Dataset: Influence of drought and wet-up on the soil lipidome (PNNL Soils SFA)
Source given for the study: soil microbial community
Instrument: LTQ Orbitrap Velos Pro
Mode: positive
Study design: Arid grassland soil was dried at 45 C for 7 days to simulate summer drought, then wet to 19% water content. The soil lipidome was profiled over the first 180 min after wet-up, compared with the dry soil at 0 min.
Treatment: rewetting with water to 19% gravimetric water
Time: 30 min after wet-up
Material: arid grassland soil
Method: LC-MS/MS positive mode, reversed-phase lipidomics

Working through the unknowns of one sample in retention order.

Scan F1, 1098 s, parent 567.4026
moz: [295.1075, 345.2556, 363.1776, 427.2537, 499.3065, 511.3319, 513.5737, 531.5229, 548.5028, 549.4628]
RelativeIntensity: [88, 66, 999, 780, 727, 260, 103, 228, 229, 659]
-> Ion formula C36H55O5+; adduct and structure open. This scan alone may not settle the call. Much of the strong signal is not assigned to this ion.

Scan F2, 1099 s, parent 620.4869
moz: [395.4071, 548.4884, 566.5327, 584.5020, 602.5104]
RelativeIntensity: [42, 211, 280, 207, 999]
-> Ion formula C37H66NO6+; adduct and structure open. This scan alone may not settle the call. Much of the strong signal is not assigned to this ion.

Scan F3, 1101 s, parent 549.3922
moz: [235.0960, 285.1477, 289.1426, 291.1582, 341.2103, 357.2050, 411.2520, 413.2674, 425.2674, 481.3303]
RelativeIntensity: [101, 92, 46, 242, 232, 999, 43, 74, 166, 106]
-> Tentative composition C36H53O4+. Class: Prenol lipids.
Peaks: 235.0960 C13H15O4+; 285.1477 C18H21O3+; 289.1426 C17H21O4+; 291.1582 C17H23O4+; 341.2103 C22H29O3+; 357.2050 C22H29O4+; 411.2520 C26H35O4+; 413.2674 C26H37O4+; 425.2674 C27H37O4+; 481.3303 C31H45O4+ loss of C5H8

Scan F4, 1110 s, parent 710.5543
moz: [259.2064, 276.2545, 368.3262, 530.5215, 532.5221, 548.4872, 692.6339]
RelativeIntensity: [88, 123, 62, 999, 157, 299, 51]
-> Tentative composition C41H76NO8+. This scan alone may not settle the call. Much of the strong signal is not assigned to this ion.

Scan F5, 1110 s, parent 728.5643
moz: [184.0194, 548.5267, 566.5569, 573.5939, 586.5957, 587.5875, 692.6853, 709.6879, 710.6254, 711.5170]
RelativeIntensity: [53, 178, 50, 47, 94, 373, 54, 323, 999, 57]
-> Tentative composition C41H78NO9+. This scan alone may not settle the call. Much of the strong signal is not assigned to this ion.

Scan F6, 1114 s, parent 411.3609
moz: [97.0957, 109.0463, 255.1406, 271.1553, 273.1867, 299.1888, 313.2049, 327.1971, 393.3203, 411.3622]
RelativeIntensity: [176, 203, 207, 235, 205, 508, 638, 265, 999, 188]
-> Ion formula C29H47O+; adduct and structure open. This scan alone may not settle the call. Much of the strong signal is not assigned to this ion.

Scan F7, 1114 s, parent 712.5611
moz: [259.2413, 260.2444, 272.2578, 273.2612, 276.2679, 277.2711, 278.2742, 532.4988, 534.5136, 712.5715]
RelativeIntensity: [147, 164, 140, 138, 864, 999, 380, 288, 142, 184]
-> Ion formula C41H76NO8+; adduct and structure open. What was isolated is the M+2 isotope of that ion.

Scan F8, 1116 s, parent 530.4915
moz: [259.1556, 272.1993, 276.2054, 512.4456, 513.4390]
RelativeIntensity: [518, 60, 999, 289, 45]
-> Tentative composition C35H64NO2+. This scan alone may not settle the call. Much of the strong signal is not assigned to this ion.

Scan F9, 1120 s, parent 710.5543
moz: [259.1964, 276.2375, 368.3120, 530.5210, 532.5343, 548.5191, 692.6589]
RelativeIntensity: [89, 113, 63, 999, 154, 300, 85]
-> Tentative composition C41H76NO8+. This scan alone may not settle the call. Much of the strong signal is not assigned to this ion.

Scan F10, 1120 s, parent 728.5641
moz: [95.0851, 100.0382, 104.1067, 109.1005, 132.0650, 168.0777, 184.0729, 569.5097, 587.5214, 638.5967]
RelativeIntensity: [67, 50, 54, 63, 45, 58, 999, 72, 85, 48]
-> Low-mass fragments fit 109.1005 C8H13+, 104.1067 C5H14NO+, 100.0382 C4H6NO2+, 95.0851 C7H11+.

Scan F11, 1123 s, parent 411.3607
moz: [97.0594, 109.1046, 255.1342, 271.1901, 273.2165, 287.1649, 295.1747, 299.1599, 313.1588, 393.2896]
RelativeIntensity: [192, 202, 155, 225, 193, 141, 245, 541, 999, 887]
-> Ion formula C29H47O+; adduct and structure open. This scan alone may not settle the call. Much of the strong signal is not assigned to this ion.

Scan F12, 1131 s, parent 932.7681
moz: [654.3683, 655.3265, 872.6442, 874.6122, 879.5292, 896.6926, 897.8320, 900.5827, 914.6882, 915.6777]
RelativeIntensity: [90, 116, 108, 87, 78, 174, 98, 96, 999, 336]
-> Tentative composition C60H102NO6+. Much of the strong signal is not assigned to this ion.

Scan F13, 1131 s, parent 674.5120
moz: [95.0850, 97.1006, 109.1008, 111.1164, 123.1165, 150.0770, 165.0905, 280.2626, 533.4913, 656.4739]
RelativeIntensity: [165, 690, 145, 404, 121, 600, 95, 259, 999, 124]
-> Ion C37H73NO7P+, likely [M+H]+ of C37H72NO7P; structure open.
Peaks: 95.0850 C7H11+; 97.1006 C7H13+; 109.1008 C8H13+; 111.1164 C8H15+; 123.1165 C9H15+; 165.0905 C10H13O2+; 280.2626 C18H34NO+; 533.4913 C35H65O3+; 656.4739 C37H69O7P+•

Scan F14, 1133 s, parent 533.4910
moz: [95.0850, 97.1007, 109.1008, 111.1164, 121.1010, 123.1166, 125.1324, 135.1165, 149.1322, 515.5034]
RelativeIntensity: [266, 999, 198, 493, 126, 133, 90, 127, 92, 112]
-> Tentative composition C35H65O3+.
Peaks: 95.0850 C7H11+; 97.1007 C7H13+; 109.1008 C8H13+; 111.1164 C8H15+; 121.1010 C9H13+; 123.1166 C9H15+; 125.1324 C9H17+; 135.1165 C10H15+; 149.1322 C11H17+

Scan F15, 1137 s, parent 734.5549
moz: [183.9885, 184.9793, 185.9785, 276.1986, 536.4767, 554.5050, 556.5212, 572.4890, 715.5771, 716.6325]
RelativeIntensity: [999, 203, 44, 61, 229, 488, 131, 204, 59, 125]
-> Tentative composition C43H76NO8+. This scan alone may not settle the call.

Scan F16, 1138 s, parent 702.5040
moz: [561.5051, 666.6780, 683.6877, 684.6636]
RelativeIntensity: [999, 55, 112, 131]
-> Tentative composition C38H73NO8P+.

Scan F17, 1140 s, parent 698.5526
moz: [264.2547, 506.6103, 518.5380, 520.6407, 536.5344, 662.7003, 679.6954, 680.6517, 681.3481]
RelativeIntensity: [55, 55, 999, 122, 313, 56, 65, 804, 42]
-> Reads as inorganic or metal-containing ion.

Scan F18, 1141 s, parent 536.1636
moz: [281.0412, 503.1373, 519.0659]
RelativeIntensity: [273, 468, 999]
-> Reads as siloxane background ion. This scan alone may not settle the call.

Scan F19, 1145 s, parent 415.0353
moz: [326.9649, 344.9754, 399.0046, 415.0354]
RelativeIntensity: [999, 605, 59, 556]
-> Reads as inorganic or metal-containing ion.

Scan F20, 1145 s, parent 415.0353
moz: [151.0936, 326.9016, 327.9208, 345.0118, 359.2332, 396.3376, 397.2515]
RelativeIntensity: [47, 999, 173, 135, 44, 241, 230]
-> Reads as inorganic or metal-containing ion. This scan alone may not settle the call.

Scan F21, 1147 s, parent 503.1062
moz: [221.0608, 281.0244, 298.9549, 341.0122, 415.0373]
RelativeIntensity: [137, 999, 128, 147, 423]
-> Reads as siloxane background ion. This scan alone may not settle the call.

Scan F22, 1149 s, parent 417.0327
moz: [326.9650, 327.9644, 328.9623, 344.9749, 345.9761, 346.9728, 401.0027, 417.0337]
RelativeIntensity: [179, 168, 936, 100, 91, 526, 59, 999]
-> Reads as inorganic or metal-containing ion.

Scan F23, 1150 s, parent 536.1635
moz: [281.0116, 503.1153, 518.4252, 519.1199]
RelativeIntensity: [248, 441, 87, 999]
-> Reads as siloxane background ion. This scan alone may not settle the call.

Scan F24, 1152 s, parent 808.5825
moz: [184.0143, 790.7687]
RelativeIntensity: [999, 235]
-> Probably PC 38:5, C46H82NO8P, as [M+H]+.
Peaks: 184.0143 C7H7NO3P+

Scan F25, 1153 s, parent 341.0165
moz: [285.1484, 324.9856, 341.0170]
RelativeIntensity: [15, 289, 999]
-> Reads as inorganic or metal-containing ion.

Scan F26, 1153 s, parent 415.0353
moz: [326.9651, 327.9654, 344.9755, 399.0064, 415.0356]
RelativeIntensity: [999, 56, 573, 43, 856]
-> Reads as inorganic or metal-containing ion.

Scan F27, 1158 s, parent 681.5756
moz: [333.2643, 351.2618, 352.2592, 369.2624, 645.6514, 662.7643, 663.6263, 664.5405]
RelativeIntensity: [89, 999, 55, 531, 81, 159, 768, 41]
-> [M+H]+ of C40H76N2O6; a weak lead is CCCCCCCCCCCCCC(CC(=O)NC(CCCN)C(=O)O)OC(=O)CC(O)CCCCCCCC1CC1CCCCCC or something close to it. This scan alone may not settle the call.
Peaks: 351.2618 C20H35N2O3+; 369.2624 C21H37O5+
Chance of each structure for C40H76N2O6 [M+H]+: CCCCCCCCCCCCCC(CC(=O)NC(CCCN)C(=O)O)OC(=O)CC(O)CCCCCCCC1CC1CCCCCC 0.27; CCCCCCCCCCCCCC(CC(=O)NC(CCCN)C(=O)O)OC(=O)C(O)CCCCCCCCC1CC1CCCCCC 0.19; none of these 0.54

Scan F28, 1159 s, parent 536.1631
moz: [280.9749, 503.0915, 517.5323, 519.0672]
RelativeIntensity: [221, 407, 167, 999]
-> Reads as siloxane background ion. This scan alone may not settle the call.

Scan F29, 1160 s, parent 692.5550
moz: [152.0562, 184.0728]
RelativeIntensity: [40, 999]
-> A weak lead: PC O-30:0, C38H78NO7P, [M+H]+.
Peaks: 184.0728 C5H15NO4P+

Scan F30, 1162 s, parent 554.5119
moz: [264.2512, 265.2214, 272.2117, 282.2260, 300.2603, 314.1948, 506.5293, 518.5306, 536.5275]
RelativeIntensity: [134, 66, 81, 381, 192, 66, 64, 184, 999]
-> Tentative composition C34H68NO4+. Much of the strong signal is not assigned to this ion.
